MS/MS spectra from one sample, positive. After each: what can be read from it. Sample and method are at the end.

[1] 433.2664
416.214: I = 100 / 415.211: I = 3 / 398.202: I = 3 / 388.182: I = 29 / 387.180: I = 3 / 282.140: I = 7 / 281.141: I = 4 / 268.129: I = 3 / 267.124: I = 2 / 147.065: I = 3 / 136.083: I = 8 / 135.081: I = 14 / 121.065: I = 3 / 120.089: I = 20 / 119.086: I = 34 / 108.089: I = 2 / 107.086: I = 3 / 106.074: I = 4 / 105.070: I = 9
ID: Fragments with one fitting formula: 119.086 C9H11+, 105.070 C8H9+. Eluted at 32 s.

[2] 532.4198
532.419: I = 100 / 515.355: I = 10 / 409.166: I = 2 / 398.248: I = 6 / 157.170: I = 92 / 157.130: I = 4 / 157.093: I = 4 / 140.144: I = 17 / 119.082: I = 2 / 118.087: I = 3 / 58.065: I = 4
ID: Fragments with one fitting formula: 157.170 C9H21N2+, 140.144 C9H18N+. Eluted at 33 s.

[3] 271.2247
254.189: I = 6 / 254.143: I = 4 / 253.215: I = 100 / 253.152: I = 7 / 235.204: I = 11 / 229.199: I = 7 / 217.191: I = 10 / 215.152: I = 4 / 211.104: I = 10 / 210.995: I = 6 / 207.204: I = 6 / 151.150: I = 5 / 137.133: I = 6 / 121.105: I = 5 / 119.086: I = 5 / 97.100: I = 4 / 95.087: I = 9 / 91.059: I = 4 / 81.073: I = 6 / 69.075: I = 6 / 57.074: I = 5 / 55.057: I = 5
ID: Mass differences fit H2O to 253.215, 2 H2O to 235.204. Ion formula C16H31O3+; adduct and structure open. A better scan would help confirm this. Confidence 0.91. Eluted at 39 s.

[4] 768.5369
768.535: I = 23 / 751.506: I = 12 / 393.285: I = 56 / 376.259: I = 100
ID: Ion formula probably C42H70N7O6+. Another ion of the same compound would help confirm this. Confidence 0.68. Eluted at 41 s.

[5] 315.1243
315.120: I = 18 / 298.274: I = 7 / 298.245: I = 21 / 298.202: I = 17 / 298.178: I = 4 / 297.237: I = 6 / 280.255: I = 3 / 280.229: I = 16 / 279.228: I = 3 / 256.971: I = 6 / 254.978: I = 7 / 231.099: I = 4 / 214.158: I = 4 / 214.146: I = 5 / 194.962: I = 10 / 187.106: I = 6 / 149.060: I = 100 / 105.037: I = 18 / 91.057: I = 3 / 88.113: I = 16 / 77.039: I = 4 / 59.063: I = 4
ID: Fragments with one fitting formula: 88.113 C5H14N+. Formula candidates: C17H20N2O2P+ (32% of fragment height). Eluted at 42 s.

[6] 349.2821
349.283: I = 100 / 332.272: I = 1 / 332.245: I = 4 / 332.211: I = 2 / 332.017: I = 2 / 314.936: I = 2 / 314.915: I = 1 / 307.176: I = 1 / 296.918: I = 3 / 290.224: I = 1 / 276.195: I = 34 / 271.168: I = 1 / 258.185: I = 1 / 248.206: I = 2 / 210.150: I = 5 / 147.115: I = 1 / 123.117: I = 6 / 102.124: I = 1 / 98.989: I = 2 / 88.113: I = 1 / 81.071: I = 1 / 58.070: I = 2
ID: Ion C21H37N2O2+, likely [M+H]+ of C21H36N2O2; structure open. A better scan would help confirm this. Confidence 0.79. Eluted at 44 s.
Chance of each structure for C21H36N2O2 [M+H]+: CCCCCCC=CC1CC(=O)N(C2CC(C)(C)NC(C)(C)C2)C1=O: 0.17; CC1(C)CC(NC(=O)CC23CC4CC(CC(O)(C4)C2)C3)CC(C)(C)N1 (in silico): 0.06; not listed: 0.77

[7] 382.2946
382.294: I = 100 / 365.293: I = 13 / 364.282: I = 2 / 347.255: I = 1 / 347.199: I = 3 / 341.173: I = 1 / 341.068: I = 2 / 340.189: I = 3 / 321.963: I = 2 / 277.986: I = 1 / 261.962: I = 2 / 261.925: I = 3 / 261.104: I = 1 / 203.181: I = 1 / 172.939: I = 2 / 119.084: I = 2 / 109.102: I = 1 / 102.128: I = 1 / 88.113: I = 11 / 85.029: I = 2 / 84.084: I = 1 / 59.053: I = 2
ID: Ion formula probably C22H40NO4+. Eluted at 48 s.

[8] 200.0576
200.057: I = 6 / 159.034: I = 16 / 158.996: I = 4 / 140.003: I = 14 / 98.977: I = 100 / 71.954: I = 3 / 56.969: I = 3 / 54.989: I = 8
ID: Likely calcium adduct ion: CaC7H14NO3+. Confidence 0.58. Eluted at 52 s.

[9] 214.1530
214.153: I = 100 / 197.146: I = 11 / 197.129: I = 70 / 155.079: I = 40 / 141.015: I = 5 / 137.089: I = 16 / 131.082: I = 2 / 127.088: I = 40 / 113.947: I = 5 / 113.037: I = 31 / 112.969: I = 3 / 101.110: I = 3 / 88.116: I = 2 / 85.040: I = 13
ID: Ion formula probably C10H20N3O2+. This spectrum alone may not be enough to confirm it. Eluted at 52 s.

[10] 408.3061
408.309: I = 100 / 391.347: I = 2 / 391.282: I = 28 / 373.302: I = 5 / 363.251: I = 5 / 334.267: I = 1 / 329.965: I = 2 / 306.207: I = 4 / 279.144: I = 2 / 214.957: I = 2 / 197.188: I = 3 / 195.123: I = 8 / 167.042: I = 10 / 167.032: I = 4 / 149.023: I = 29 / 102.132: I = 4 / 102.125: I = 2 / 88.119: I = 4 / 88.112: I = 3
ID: Mass differences fit NH3 to 391.282, C2H7N to 363.251. Ion formula probably C24H42NO4+. A better scan would help confirm this. Confidence 0.82. Eluted at 53 s.
Chance of each structure for C24H38O4 [M+NH4]+: 3a,7k-chenodeoxy-cholic-acid, CC(CCC(=O)O)C1CCC2C3C(=O)CC4CC(O)CCC4(C)C3CCC12C: 0.08; CC(CCC(=O)O)C1CCC2C3CC(=O)C4CC(O)CCC4(C)C3CCC12C: 0.03; not listed: 0.89

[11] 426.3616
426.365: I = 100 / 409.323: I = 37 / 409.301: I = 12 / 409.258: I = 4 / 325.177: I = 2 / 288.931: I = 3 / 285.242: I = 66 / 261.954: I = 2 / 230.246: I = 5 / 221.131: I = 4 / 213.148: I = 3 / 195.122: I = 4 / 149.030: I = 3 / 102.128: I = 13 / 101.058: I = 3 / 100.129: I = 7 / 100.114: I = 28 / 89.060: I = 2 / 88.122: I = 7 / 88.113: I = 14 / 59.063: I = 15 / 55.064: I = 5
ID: Fragments with one fitting formula: 102.128 C6H16N+, 88.113 C5H14N+. Eluted at 53 s.

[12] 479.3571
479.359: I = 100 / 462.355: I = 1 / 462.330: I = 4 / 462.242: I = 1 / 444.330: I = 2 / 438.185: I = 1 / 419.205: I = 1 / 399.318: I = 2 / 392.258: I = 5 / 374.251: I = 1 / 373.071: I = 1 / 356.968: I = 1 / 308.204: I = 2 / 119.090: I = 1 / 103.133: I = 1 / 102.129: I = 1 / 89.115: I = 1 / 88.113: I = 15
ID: Mass differences fit NH3 to 462.330. Fragments with one fitting formula: 102.129 C6H16N+, 88.113 C5H14N+. Eluted at 54 s.

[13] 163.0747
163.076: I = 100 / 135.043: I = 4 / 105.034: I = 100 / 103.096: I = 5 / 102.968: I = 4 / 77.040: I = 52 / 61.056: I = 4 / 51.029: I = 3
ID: Ion formula probably C10H11O2+. May be an in-source fragment. Confidence 0.59. Eluted at 54 s.

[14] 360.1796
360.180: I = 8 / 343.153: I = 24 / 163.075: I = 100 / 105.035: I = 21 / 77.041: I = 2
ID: Mass differences fit NH3 to 343.153. Main product ions: 343.153 C20H23O5+, 163.075 C10H11O2+. Tentatively Di(propylene glycol) dibenzoate, CC(COCC(C)OC(=O)c1ccccc1)OC(=O)c1ccccc1 or a related isomer (C20H22O5, [M+NH4]+). Confidence 0.58. Eluted at 55 s.
Chance of each structure for C20H22O5 [M+NH4]+: Di(propylene glycol) dibenzoate, CC(COCC(C)OC(=O)c1ccccc1)OC(=O)c1ccccc1: 0.40; 3-(3-benzoyloxypropoxy)propyl benzoate, O=C(OCCCOCCCOC(=O)c1ccccc1)c1ccccc1: 0.08; 2-(2-benzoyloxypropoxy)propyl benzoate, CC(COC(=O)c1ccccc1)OCC(C)OC(=O)c1ccccc1: 0.04; 2-(1-benzoyloxypropan-2-yloxy)propyl benzoate, CC(COC(=O)c1ccccc1)OC(C)COC(=O)c1ccccc1: 0.03; not listed: 0.45

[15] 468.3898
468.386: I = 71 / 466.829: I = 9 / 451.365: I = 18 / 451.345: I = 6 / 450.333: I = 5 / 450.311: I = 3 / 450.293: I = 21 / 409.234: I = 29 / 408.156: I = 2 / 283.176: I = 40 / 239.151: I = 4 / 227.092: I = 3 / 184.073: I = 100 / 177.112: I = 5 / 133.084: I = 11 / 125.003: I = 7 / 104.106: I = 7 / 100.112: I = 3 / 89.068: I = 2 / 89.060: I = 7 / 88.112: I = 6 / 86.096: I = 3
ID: Mass differences fit NH3 to 451.365. Fragments with one fitting formula: 104.106 C5H14NO+, 89.060 C4H9O2+, 88.112 C5H14N+. Eluted at 56 s.

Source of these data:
Sample origin: Mus musculus
Study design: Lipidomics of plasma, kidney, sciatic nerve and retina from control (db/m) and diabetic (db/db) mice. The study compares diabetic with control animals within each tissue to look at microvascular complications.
Health: diabetic
Material: sciatic nerve
Genotype: db/db
Enos background: +/+
Dataset: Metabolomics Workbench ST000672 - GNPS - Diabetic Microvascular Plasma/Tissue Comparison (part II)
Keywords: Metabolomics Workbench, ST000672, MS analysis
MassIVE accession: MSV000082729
